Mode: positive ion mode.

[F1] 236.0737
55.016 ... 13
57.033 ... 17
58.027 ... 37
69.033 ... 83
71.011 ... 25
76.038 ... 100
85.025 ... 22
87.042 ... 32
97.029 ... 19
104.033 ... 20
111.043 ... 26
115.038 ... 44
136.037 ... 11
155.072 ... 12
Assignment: Losses from the precursor: C5H8O4 to 104.033. Tentative formulas, best first: C8H14NO7+, score 0.68. If right, neutral C8H13NO7, [M+H]+. Assuming C8H14NO7+: assigned ions: 136.037 C7H6NO2+, 115.038 C5H7O3+, 111.043 C6H7O2+, 104.033 C3H6NO3+, 97.029 C5H5O2+, 87.042 C4H7O2+, 76.038 C2H6NO2+, 71.011 C3H3O2+, 69.033 C4H5O+, 58.027 C2H4NO+, 57.033 C3H5O+, 55.016 C3H3O+. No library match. It comes off at 374 s.

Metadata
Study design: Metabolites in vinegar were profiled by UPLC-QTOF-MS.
Preparation in this study: UPLC-QTOF-MS of vinegar, positive mode.
Method: positive mode UPLC-QTOF
Run type: pooled QC
Title: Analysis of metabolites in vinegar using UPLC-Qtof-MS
